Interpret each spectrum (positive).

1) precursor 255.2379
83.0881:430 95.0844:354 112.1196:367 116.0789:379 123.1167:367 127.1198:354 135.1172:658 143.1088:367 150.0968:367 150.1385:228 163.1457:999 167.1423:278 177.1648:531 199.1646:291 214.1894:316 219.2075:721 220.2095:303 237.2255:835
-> No formula scored well. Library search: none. Elutes at 7.1 min.

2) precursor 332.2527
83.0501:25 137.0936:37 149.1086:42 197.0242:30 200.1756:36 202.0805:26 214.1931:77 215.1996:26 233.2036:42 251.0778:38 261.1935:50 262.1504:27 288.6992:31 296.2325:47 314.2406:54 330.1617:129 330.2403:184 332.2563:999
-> Losses from the precursor: H2O to 314.2406, 2 H2O to 296.2325. No formula scored well. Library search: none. Elutes at 3.0 min.

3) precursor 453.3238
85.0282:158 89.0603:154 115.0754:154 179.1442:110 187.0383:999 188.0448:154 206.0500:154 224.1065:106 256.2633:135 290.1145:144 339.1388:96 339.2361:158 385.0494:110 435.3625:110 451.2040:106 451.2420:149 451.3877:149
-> Fragments with one fitting formula: 115.0754 C6H11O2+, 89.0603 C4H9O2+, 85.0282 C4H5O2+. Often a marker: 89.0603 (polyethylene glycol unit); isomers are possible. No formula scored well. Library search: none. Elutes at 10.3 min.

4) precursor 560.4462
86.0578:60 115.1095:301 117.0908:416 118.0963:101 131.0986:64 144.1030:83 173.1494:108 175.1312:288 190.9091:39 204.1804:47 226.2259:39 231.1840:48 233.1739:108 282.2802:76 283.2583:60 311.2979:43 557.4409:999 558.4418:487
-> Tentative composition C38H58NO2+. This ion alone may not settle the call. Some main peaks are unassigned, so the spectrum may be mixed. Elutes at 8.5 min.

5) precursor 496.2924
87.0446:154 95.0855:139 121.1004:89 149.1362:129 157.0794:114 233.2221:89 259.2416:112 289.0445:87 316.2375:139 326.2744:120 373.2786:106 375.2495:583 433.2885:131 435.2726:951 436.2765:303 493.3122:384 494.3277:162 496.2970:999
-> Tentative composition C25H44NaO8+. What was isolated is the M+1 isotope of that ion. Elutes at 6.7 min.

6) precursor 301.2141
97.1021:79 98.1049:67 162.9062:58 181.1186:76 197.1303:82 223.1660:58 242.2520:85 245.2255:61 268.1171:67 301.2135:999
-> C18H30NaO2+; most likely C18H30O2 as [M+Na]+. No structure assigned. Elutes at 6.9 min.

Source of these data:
Source: Homo sapiens
MS platform: maXis
Study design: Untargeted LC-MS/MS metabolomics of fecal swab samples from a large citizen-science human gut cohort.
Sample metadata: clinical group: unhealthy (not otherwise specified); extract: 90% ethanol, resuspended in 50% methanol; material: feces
Data set: AmericanGut3K dataset
Keywords: Fecal
